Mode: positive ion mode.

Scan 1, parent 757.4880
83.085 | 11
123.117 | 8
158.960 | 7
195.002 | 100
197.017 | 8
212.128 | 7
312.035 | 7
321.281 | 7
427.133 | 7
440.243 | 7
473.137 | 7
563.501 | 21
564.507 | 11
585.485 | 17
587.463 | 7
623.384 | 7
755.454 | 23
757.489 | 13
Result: Small ions: 83.085 C6H11+. Eluted at 798 s.

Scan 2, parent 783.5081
97.095 | 4
107.086 | 4
111.112 | 3
123.125 | 4
176.997 | 5
195.002 | 100 = C3H9NaO6P+
197.008 | 5
252.242 | 4
501.261 | 4
563.492 | 4
589.515 | 13
590.524 | 6
591.521 | 4
611.499 | 10
762.565 | 3
779.461 | 5
780.478 | 4
783.507 | 24 = C41H77NaO10P+ precursor
Result: Tentative composition C41H77NaO10P+. Eluted at 772 s.

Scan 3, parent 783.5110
94.860 | 4
97.101 | 4
99.093 | 3
123.115 | 3
137.135 | 4
195.002 | 100 = C3H9NaO6P+
195.047 | 4
196.010 | 7
198.973 | 5
265.253 | 7
494.279 | 3
589.519 | 13
590.525 | 6
591.535 | 4
611.497 | 8
612.497 | 6
780.459 | 7
783.515 | 20 = C41H77NaO10P+ precursor
Result: Ion C41H77NaO10P+, likely [M+Na]+ of C41H77O10P; structure open. Confidence 0.79. Eluted at 740 s.

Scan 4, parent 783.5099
93.074 | 6
95.086 | 6 = C7H11+
109.101 | 15 = C8H13+
114.097 | 7
122.013 | 6
133.092 | 8
195.001 | 100
198.971 | 16
225.223 | 8 = C15H29O+
376.849 | 6
563.497 | 15
564.495 | 10
589.514 | 19
590.531 | 6
611.495 | 12
612.498 | 9
780.483 | 14
783.509 | 14 = C41H77NaO10P+ precursor
Result: Tentative composition C41H77NaO10P+. Eluted at 607 s.

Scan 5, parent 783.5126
79.057 | 4
135.114 | 4
136.120 | 3
176.991 | 6 = C3H7NaO5P+
192.053 | 3
195.003 | 100 = C3H9NaO6P+
196.007 | 6
198.974 | 5
380.274 | 3
427.219 | 4
515.253 | 3
589.515 | 11
590.524 | 4
611.506 | 4
612.499 | 3
780.500 | 7
781.482 | 3
783.517 | 14 = C41H77NaO10P+ precursor
Result: Ion C41H77NaO10P+, likely [M+Na]+ of C41H77O10P; structure open. Confidence 0.89. Eluted at 707 s.

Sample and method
Source given for the study: environmental samples
Instrument: maXis
Preparation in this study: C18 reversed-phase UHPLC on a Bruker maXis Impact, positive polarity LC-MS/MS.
Setting: cave
Material: bacterial isolate
Dataset: Cave Bacteria Metabolic Profiling
